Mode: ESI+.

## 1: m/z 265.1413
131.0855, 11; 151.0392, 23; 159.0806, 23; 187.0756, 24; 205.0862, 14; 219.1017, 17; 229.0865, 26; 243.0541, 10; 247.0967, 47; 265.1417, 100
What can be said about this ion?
Composition C13H22NaO4+; not identified further. This ion alone may not settle the call. Elutes at 2.4 min.

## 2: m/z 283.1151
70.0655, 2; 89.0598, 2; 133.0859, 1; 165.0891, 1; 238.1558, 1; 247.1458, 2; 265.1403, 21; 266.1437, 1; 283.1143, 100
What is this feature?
Composition C12H20NaO6+; not identified further. This ion alone may not settle the call. Elutes at 2.4 min.

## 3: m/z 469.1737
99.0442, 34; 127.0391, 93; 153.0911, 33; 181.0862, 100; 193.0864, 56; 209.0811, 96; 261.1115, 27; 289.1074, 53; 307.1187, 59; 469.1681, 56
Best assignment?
Tentative formulas, best first: C19H33O11S+, score 0.54. Top candidate: [M+H]+ of C19H32O11S. If C19H33O11S+: assigned ions: 307.1187 C16H19O6+, 289.1074 C16H17O5+, 209.0811 C11H13O4+, 193.0864 C11H13O3+, 181.0862 C10H13O3+, 153.0911 C9H13O2+, 127.0391 C6H7O3+, 99.0442 C5H7O2+. Elutes at 2.4 min.

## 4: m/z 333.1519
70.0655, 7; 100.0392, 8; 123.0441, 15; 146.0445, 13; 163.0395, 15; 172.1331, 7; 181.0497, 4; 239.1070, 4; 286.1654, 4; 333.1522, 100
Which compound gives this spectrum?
Low-mass fragments fit 123.0441 C7H7O2+, 100.0392 C4H6NO2+, 70.0655 C4H8N+. Possible markers: 70.0655 (proline immonium). Elutes at 2.4 min.

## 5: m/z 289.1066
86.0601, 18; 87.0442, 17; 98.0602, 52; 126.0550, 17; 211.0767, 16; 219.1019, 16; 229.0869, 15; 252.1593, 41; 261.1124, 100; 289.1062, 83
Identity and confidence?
Neutral losses: CO to 261.1124, C2H4O2 to 229.0869. Low-mass fragments fit 126.0550 C6H8NO2+, 98.0602 C5H8NO+, 87.0442 C4H7O2+, 86.0601 C4H8NO+. Elutes at 2.4 min.

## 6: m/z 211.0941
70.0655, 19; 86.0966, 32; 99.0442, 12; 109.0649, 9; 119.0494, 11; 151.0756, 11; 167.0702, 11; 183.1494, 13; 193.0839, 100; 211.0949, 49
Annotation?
Neutral losses: H2O to 193.0839. Low-mass fragments fit 99.0442 C5H7O2+, 70.0655 C4H8N+. Possible markers: 70.0655 (proline immonium). Elutes at 2.5 min.

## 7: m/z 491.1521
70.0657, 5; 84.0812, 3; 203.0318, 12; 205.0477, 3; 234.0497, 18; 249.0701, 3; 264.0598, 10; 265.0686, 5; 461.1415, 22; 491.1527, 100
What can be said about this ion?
Neutral losses: CH2O to 461.1415. Low-mass fragments fit 84.0812 C5H10N+, 70.0657 C4H8N+. Possible markers: 70.0657 (proline immonium). Elutes at 2.5 min.

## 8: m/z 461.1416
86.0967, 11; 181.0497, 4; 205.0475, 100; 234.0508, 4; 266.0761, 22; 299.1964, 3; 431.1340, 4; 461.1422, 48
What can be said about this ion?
Low-mass fragments fit 86.0967 C5H12N+. Elutes at 2.5 min.

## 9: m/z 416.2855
87.0442, 4; 89.0599, 100 C4H9O2+; 133.0861, 71; 177.1124, 23 C8H17O4+; 221.1386, 3; 283.1749, 3; 371.2281, 25 C16H35O9+ (loss of C2H7N); 416.2861, 3 precursor
Best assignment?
Ion C18H42NO9+, likely [M+NH4]+ of C18H38O9; structure open. Elutes at 2.5 min.
Ranked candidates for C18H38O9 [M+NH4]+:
3,6,9,12,15,18,21,24-octaoxahexacosan-1-ol, CCOCCOCCOCCOCCOCCOCCOCCOCCO: 0.41
other: 0.59

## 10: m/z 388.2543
87.0442, 4; 89.0598, 100 C4H9O2+ (*CCOCCO); 133.0861, 60; 177.1123, 16 C8H17O4+ (*CCOCCOCCOCCO); 371.2282, 13 C16H35O9+ (loss of NH3)
Best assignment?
Likely Octaethylene glycol, OCCOCCOCCOCCOCCOCCOCCOCCO (C16H34O9, [M+NH4]+). Class: Organooxygen compounds. Elutes at 2.5 min.
Ranked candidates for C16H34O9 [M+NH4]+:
Octaethylene glycol, OCCOCCOCCOCCOCCOCCOCCOCCO: 0.90
other: 0.10

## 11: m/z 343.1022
69.0339, 4 C4H5O+; 70.0655, 4; 81.0337, 13 C5H5O+; 85.0286, 6 C4H5O2+; 109.0286, 7 C6H5O2+; 140.0470, 7; 155.0705, 6 C8H11O3+ (loss of C7H8O6); 181.0498, 100 C9H9O4+ (loss of C6H10O5); 182.0532, 5; 325.0922, 10 C15H17O8+ (loss of H2O)
What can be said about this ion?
Tentatively COc1cc(C(=O)OCC2OC(O)C(O)C(O)C2O)cc(OC)c1O or a related isomer (C15H20O10, [M+H-H2O]+). Elutes at 2.5 min.
Ranked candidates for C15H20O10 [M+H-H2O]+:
COc1cc(C(=O)OCC2OC(O)C(O)C(O)C2O)cc(OC)c1O: 0.41
Benzoic acid + 1O, 2MeO, O-Hex, COc1cc(C(=O)OC2OC(CO)C(O)C(O)C2O)cc(OC)c1O: 0.05
other: 0.54

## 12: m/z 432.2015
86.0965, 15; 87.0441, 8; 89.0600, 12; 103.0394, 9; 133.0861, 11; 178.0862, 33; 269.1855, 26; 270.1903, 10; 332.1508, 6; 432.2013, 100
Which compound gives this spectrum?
Low-mass fragments fit 103.0394 C4H7O3+, 89.0600 C4H9O2+, 87.0441 C4H7O2+, 86.0965 C5H12N+. Possible markers: 89.0600 (polyethylene glycol unit), 86.0965 (leucine or isoleucine immonium). Elutes at 2.5 min.

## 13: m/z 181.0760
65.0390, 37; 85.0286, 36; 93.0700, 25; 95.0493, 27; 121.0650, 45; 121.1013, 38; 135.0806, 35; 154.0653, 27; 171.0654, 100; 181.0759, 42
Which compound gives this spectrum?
Composition C12H9N2+; not identified further. A better scan would help confirm this. Elutes at 2.5 min.

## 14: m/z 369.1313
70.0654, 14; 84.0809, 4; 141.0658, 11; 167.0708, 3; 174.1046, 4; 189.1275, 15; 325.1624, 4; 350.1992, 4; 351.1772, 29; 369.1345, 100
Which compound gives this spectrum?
Low-mass fragments fit 167.0708 C9H11O3+, 141.0658 C6H9N2O2+, 84.0809 C5H10N+, 70.0654 C4H8N+. Possible markers: 70.0654 (proline immonium). Elutes at 2.5 min.

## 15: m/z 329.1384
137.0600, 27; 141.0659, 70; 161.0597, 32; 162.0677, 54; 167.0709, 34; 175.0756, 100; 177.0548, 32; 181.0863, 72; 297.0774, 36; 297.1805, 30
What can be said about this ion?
Low-mass fragments fit 167.0709 C9H11O3+, 141.0659 C6H9N2O2+, 137.0600 C8H9O2+. Tentative formulas, best first: C11H25N2O7S+, score 0.38. Elutes at 2.5 min.

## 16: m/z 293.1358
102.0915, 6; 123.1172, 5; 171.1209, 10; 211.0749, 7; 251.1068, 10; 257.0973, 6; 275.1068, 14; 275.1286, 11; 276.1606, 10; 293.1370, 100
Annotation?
Low-mass fragments fit 123.1172 C9H15+, 102.0915 C5H12NO+. Elutes at 2.5 min.

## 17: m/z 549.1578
70.0655, 10; 185.0426, 27 C6H10NaO5+; 189.0526, 100 C9H10NaO3+; 190.0590, 11; 205.0478, 24 C9H10NaO4+; 237.0735, 9 C10H14NaO5+; 255.8131, 8; 352.1121, 10 C15H21NaO8+•; 387.1427, 66 C19H24NaO7+ (loss of C5H6O6); 503.1792, 7
Best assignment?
Tentative composition C24H30NaO13+. A better scan would help confirm this. Elutes at 2.6 min.

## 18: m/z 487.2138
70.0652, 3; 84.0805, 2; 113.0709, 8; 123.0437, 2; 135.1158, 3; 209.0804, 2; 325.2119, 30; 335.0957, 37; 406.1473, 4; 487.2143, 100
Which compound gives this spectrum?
Tentative composition C21H36NaO11+. A better scan would help confirm this. Elutes at 2.6 min.

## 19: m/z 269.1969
70.0655, 100 C4H8N+ (loss of C9H17N3O2); 112.0870, 67 C5H10N3+ (loss of C8H15NO2); 269.1974, 14 precursor
Annotation?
Tentative composition C13H25N4O2+. Elutes at 2.6 min.

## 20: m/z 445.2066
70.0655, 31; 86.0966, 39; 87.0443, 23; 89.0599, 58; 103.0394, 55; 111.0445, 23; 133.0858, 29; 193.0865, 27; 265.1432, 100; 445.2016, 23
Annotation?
Neutral losses: C6H12O6 to 265.1432. Low-mass fragments fit 111.0445 C6H7O2+, 103.0394 C4H7O3+, 89.0599 C4H9O2+, 87.0443 C4H7O2+, 86.0966 C5H12N+, 70.0655 C4H8N+. Possible markers: 89.0599 (polyethylene glycol unit), 86.0966 (leucine or isoleucine immonium), 70.0655 (proline immonium). Elutes at 2.6 min.

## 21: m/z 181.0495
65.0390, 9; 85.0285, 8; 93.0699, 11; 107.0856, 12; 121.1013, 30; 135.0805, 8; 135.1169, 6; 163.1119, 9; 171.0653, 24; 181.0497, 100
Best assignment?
Composition C9H9O4+; not identified further. May be an in-source fragment. Elutes at 2.6 min.

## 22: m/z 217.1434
55.0548, 57 C4H7+ (loss of C7H14O4); 57.0340, 22 C3H5O+ (loss of C8H16O3); 79.0545, 38 C6H7+ (loss of C5H14O4); 81.0701, 21 C6H9+ (loss of C5H12O4); 83.0857, 38 C6H11+ (loss of C5H10O4); 97.1013, 100 C7H13+ (loss of C4H8O4); 107.0856, 37 C8H11+ (loss of C3H10O4); 125.0962, 49; 199.1120, 17; 217.1439, 67 precursor
Identity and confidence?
Tentatively the lipid MG 8:0;O (C11H22O5, [M+H-H2O]+). Elutes at 2.6 min.

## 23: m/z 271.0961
91.0544, 16 C7H7+ (loss of C9H8O4); 119.0493, 19 C8H7O+ (loss of C8H8O3); 153.0700, 19 C12H9+ (loss of C4H6O4); 155.0857, 19 C12H11+ (loss of C4H4O4); 165.0701, 70 C13H9+ (loss of C3H6O4); 183.0807, 68 C13H11O+ (loss of C3H4O3); 193.0644, 25 C14H9O+ (loss of C2H6O3); 211.0756, 76 C14H11O2+ (loss of C2H4O2); 221.0599, 24 C15H9O2+ (loss of CH6O2); 271.0964, 100 precursor
Annotation?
Tentatively COc1cc(C=Cc2ccc(O)c(C=O)c2)ccc1O or a related isomer (C16H14O4, [M+H]+). Elutes at 2.6 min.
Ranked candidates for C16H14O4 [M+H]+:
COc1cc(C=Cc2ccc(O)c(C=O)c2)ccc1O: 0.12
COc1cc(C=Cc2ccc(O)cc2)cc(C=O)c1O (in silico): 0.05
other: 0.83

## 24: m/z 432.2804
87.0442, 5 C4H7O2+; 89.0598, 100 C4H9O2+ (*CCOCCO); 133.0861, 61; 177.1124, 15 C8H17O4+ (*CCOCCOCCOCCO); 415.2542, 9 C18H39O10+ (loss of NH3)
Best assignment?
Likely Nonaethylene glycol, OCCOCCOCCOCCOCCOCCOCCOCCOCCO (C18H38O10, [M+NH4]+). Class: Organooxygen compounds. Elutes at 2.6 min.
Ranked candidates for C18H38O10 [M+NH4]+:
Nonaethylene glycol, OCCOCCOCCOCCOCCOCCOCCOCCOCCO: 0.88
other: 0.12

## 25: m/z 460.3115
87.0442, 5 C4H7O2+; 89.0598, 100 C4H9O2+; 133.0860, 74; 177.1123, 22 C8H17O4+; 221.1383, 4 C10H21O5+; 415.2541, 15 C18H39O10+ (loss of C2H7N); 460.3115, 4 precursor
Identity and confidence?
Tentatively PEG-10EO, CCOCCOCCOCCOCCOCCOCCOCCOCCOCCO (C20H42O10, [M+NH4]+). Elutes at 2.6 min.
Ranked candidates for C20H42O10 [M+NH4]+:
PEG-10EO, CCOCCOCCOCCOCCOCCOCCOCCOCCOCCO: 0.55
other: 0.45

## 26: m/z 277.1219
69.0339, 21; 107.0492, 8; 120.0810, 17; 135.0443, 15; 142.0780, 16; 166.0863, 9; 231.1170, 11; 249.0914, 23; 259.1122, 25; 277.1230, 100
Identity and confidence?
Neutral losses: H2O to 259.1122, C2H4 to 249.0914, CH2O2 to 231.1170. Low-mass fragments fit 120.0810 C8H10N+, 107.0492 C7H7O+, 69.0339 C4H5O+. Possible markers: 120.0810 (phenylalanine immonium). Tentative formulas, best first: C11H21N2O4S+, score 0.44. Elutes at 2.6 min.

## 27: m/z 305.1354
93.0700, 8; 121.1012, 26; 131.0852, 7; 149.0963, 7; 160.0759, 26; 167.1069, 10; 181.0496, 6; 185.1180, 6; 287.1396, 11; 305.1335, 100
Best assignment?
Low-mass fragments fit 149.0963 C10H13O+, 131.0852 C10H11+, 93.0700 C7H9+. Elutes at 2.6 min.

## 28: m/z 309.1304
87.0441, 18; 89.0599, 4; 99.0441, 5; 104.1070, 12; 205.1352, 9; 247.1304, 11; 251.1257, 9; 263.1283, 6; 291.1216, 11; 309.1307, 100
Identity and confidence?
Low-mass fragments fit 104.1070 C5H14NO+, 99.0441 C5H7O2+, 89.0599 C4H9O2+, 87.0441 C4H7O2+. Possible markers: 104.1070 (choline), 89.0599 (polyethylene glycol unit). Elutes at 2.6 min.

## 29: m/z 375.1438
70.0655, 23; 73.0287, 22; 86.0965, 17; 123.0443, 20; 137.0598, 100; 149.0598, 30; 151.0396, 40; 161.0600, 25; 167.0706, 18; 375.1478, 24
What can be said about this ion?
Low-mass fragments fit 123.0443 C7H7O2+, 86.0965 C5H12N+, 73.0287 C3H5O2+, 70.0655 C4H8N+. Possible markers: 86.0965 (leucine or isoleucine immonium), 70.0655 (proline immonium). Tentative formulas, best first: C21H19N4O3+, score 0.08. Elutes at 2.6 min.

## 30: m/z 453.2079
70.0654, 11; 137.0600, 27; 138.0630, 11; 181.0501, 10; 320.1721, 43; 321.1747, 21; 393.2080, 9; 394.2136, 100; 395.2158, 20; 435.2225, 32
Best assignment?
Low-mass fragments fit 70.0654 C4H8N+. Elutes at 2.6 min.

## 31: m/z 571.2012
70.0655, 6; 72.0814, 4; 137.0598, 6 C8H9O2+; 167.0706, 19 C9H11O3+; 175.0368, 9 C8H8NaO3+; 181.0499, 75 C9H9O4+; 287.0816, 5; 357.1156, 8 C14H22NaO9+; 524.4663, 5; 571.1998, 100 precursor
Best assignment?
Ion C24H36NaO14+, likely [M+Na]+ of C24H36O14; structure open. A better scan would help confirm this. Elutes at 2.7 min.

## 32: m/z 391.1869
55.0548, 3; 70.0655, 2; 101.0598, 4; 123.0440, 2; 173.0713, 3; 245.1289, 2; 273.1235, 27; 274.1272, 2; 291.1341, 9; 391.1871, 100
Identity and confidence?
Low-mass fragments fit 123.0440 C7H7O2+, 101.0598 C5H9O2+, 70.0655 C4H8N+, 55.0548 C4H7+. Tentative formulas, best first: C20H27N2O6+, score 0.20. Elutes at 2.7 min.

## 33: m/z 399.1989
70.0655, 7; 136.0506, 3; 150.0664, 3; 223.0941, 3 C10H16NaO4+ (loss of C8H16O4); 231.0537, 4; 248.1393, 22; 266.1500, 74; 267.1530, 18; 381.1902, 11 C18H30NaO7+ (loss of H2O); 399.1998, 100 precursor
Best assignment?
Tentative composition C18H32NaO8+. Elutes at 2.7 min.

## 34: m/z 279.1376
107.0492, 35 C7H7O+ (loss of C12H12O); 117.0700, 14 C9H9+ (loss of C10H10O2); 131.0493, 69 C9H7O+ (loss of C10H12O); 132.0572, 51 C9H8O+•; 133.0653, 13 C9H9O+ (loss of C10H10O); 199.0755, 23 C13H11O2+ (loss of C6H8); 211.0755, 41 C14H11O2+ (loss of C5H8); 225.0913, 41 C15H13O2+ (loss of C4H6); 237.0912, 61 C16H13O2+ (loss of C3H6); 279.1393, 100 precursor
Best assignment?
Ion C19H19O2+, likely [M+H]+ of C19H18O2; structure open. Elutes at 2.7 min.
Ranked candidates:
Oc1ccc2cc1Oc1ccc(cc1)CCC=CC=CC2 as [M+H]+: 0.26
Oc1ccc2cc1Oc1ccc(cc1)CCC=CC(O)CC2 as [M+H-H2O]+: 0.04
other: 0.70

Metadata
Organism: Homo sapiens
Acquired on: Q Exactive
Study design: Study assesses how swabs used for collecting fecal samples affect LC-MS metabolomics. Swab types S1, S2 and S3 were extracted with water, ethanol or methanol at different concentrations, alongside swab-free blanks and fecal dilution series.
Material: feces
Method: C18 RP-UHPLC Q Exactive positive
Extract: 90% methanol
Swab type: S3
Project: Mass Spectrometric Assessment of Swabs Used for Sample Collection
Tags: Swab, metabolomics, GNPS, feces
